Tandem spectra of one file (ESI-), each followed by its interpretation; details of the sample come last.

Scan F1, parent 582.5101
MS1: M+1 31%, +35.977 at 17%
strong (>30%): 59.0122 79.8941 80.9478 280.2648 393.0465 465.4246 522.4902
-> Best ion formula, uncertain: C35H68NO5-. Some main peaks are unassigned, so the spectrum may be mixed. RT = 204 s Energy setting: 32.5.

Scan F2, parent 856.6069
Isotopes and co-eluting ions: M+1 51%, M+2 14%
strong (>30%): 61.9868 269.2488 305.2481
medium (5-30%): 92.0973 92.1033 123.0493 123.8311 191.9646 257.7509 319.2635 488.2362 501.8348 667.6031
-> Best ion formula, uncertain: C47H87NO10P-. Some main peaks are unassigned, so the spectrum may be mixed. RT = 205 s Energy setting: 32.5.

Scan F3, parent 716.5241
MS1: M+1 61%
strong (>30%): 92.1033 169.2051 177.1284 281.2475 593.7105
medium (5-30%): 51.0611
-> Best ion formula, uncertain: C39H75NO8P-. Some main peaks are unassigned, so the spectrum may be mixed. RT = 209 s Energy setting: 32.5.

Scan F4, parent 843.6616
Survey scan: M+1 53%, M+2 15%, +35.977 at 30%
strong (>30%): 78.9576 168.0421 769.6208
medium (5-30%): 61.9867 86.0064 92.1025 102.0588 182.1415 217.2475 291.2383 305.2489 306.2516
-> Best ion formula, uncertain: C47H92N2O8P-. RT = 209 s Energy setting: 32.5.
Fragment ions: 769.6208 C44H86N2O6P- loss of C3H6O2; 168.0421 C4H11NO4P-

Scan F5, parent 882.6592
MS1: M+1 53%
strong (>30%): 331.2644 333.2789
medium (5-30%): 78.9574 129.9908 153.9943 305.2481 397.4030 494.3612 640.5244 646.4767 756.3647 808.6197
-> Tentatively the lipid PE O-44:4 (C49H92NO7P, [M+HCOO]-). RT = 212 s Energy setting: 32.5.
Fragment ions: 808.6197 C47H87NO7P- loss of C3H6O2; 494.3612 C25H53NO6P-; 397.4030 C26H53O2-; 333.2789 C22H37O2-; 331.2644 C22H35O2-; 305.2481 C20H33O2-

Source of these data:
Sample origin: Homo sapiens
Instrument: Thermo Q Exactive Orbitrap
Method: lipidomics, negative mode
Extract: MeOH:MeCN:H2O (5:3:2)
Material: cultured CD34+-derived reticulocytes
Data set: Complete absence of GLUT1 does not impair human terminal erythroid differentiation
